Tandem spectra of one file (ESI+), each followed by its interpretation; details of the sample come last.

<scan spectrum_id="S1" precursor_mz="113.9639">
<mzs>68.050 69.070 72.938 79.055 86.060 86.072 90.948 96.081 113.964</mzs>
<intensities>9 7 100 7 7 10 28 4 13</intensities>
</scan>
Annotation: Reads as iron adduct ion (FeC2H4NO+). Observed at 40 s.

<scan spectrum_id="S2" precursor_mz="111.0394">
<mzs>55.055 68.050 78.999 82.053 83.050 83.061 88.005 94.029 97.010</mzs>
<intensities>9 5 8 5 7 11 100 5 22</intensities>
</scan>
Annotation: No confident formula. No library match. Observed at 38 s.

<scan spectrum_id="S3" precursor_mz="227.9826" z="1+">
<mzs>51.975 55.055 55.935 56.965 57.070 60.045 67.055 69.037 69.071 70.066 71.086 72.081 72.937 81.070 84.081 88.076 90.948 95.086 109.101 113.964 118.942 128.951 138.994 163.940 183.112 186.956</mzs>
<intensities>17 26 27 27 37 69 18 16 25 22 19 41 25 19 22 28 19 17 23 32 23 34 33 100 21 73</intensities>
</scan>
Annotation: No confident formula. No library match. Observed at 39 s.

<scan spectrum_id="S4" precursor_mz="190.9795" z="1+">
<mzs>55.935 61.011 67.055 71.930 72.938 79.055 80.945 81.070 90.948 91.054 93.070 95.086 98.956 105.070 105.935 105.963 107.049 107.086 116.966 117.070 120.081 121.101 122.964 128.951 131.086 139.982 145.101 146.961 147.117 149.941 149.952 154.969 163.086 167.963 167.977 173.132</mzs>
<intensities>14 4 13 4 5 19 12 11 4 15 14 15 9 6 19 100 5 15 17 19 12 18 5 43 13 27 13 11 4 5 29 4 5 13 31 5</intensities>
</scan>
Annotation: No confident formula. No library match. Observed at 34 s.

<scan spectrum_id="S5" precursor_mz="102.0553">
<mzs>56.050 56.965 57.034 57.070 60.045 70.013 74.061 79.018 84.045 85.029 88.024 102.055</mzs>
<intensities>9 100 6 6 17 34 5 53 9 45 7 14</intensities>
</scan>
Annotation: Tentative composition C4H8NO2+. Much of the strong signal is not assigned to this ion. Observed at 31 s.

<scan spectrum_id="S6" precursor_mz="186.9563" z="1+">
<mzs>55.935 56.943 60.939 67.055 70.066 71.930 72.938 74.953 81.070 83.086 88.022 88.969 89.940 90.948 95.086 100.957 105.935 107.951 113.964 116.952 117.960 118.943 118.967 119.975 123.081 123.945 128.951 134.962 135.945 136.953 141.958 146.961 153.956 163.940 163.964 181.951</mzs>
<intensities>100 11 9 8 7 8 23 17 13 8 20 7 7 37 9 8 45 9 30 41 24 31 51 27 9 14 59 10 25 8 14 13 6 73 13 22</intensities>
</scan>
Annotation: Likely inorganic or metal-containing ion. Observed at 32 s.

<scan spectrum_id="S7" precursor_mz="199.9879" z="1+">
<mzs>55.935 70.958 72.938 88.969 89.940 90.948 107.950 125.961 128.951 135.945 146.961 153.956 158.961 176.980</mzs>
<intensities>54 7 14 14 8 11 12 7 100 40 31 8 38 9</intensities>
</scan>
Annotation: Likely inorganic or metal-containing ion. Observed at 32 s.

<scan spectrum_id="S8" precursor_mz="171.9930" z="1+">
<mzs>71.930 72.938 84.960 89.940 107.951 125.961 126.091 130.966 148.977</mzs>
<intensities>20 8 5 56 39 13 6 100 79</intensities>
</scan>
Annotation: Likely inorganic or metal-containing ion. Observed at 36 s.

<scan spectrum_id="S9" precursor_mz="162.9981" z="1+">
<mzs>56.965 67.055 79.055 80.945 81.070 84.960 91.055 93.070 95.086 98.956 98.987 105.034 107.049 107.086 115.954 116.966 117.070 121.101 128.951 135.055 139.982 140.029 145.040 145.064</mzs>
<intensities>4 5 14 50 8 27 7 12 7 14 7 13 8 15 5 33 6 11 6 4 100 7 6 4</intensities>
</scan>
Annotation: Likely inorganic or metal-containing ion. Observed at 35 s.

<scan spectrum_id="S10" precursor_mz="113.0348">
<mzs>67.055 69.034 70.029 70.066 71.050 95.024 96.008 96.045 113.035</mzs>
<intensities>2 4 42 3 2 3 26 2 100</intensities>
<ann>"" "" "C3H4NO+ (HNCO lost)" "" "" "C4H3N2O+ (H2O lost)" "C4H2NO2+ (NH3 lost)" "" "precursor"</ann>
</scan>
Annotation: [M+H]+ of C4H4N2O2; a weak lead is Uracil, O=c1cc[nH]c(=O)[nH]1 or something close to it. Class: Diazines. Observed at 32 s.
Ranked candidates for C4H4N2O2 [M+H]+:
  Uracil, O=c1cc[nH]c(=O)[nH]1 40%
  not listed 60%

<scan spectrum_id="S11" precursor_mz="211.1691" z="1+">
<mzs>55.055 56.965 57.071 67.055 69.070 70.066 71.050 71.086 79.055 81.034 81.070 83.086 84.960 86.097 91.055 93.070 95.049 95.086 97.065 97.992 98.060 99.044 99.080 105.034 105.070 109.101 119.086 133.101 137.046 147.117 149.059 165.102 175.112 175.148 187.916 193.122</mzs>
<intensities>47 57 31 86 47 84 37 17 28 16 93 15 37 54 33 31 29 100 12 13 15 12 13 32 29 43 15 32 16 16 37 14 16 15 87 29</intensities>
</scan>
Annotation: Precursor loses 2 H2O to 175.148. Low-mass fragments fit 109.101 C8H13+, 99.080 C6H11O+, 99.044 C5H7O2+, 97.065 C6H9O+, 95.086 C7H11+, 95.049 C6H7O+, 93.070 C7H9+, 81.070 C6H9+, 81.034 C5H5O+, 79.055 C6H7+, 71.086 C5H11+. No confident formula. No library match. Observed at 41 s.

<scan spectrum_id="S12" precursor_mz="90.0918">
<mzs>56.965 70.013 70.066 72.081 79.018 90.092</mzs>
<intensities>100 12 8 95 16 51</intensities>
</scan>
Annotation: Precursor loses H2O to 72.081. No confident formula. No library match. Observed at 33 s.

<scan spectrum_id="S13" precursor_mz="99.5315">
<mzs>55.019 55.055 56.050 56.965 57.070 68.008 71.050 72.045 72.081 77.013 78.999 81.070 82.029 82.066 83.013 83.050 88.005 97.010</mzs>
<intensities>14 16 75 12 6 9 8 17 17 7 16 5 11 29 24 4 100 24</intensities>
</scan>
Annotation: No confident formula. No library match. Observed at 40 s.

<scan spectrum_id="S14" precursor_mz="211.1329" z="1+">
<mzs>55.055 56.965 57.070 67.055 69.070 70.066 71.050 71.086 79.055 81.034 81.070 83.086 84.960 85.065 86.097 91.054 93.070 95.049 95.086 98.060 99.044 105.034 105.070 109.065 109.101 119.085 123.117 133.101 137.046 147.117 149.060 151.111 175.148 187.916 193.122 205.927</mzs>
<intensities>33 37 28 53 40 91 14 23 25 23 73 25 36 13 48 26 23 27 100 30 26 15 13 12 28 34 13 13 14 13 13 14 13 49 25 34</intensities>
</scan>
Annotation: Precursor loses H2O to 193.122, C2H4O2 to 151.111, CH2O2 + H2O to 147.117. Low-mass fragments fit 151.111 C10H15O+, 147.117 C11H15+, 133.101 C10H13+, 123.117 C9H15+, 119.085 C9H11+, 109.101 C8H13+, 109.065 C7H9O+, 105.070 C8H9+, 99.044 C5H7O2+, 95.086 C7H11+, 95.049 C6H7O+, 93.070 C7H9+, 91.054 C7H7+, 86.097 C5H12N+, 85.065 C5H9O+, 83.086 C6H11+, 81.070 C6H9+, 81.034 C5H5O+, 79.055 C6H7+, 71.086 C5H11+, 71.050 C4H7O+, 67.055 C5H7+. Often a marker: 91.054 (benzyl or tropylium), 86.097 (leucine or isoleucine immonium); isomers are possible. No confident formula. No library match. Observed at 32 s.

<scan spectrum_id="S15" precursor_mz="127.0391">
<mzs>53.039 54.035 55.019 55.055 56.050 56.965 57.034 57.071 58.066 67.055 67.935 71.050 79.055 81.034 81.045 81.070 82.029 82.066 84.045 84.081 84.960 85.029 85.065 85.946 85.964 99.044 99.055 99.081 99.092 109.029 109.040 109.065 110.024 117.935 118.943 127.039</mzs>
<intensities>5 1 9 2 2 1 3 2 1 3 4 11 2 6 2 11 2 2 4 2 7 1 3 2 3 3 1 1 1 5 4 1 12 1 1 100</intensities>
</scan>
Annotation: Precursor loses H2O to 109.029, CO to 99.044, CH2O2 to 81.034, C2H2O3 to 53.039. Low-mass fragments fit 109.029 C6H5O2+, 99.044 C5H7O2+, 85.029 C4H5O2+, 82.029 C4H4NO+, 81.045 C4H5N2+, 81.034 C5H5O+, 79.055 C6H7+. No confident formula. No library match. Observed at 44 s.

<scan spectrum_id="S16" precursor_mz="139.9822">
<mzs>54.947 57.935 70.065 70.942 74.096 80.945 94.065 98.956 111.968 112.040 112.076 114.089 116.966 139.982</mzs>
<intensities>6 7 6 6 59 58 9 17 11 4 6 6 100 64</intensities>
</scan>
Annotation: Likely inorganic or metal-containing ion. Observed at 40 s.

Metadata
MS platform: Q Exactive Plus
Run type: blank
Dataset: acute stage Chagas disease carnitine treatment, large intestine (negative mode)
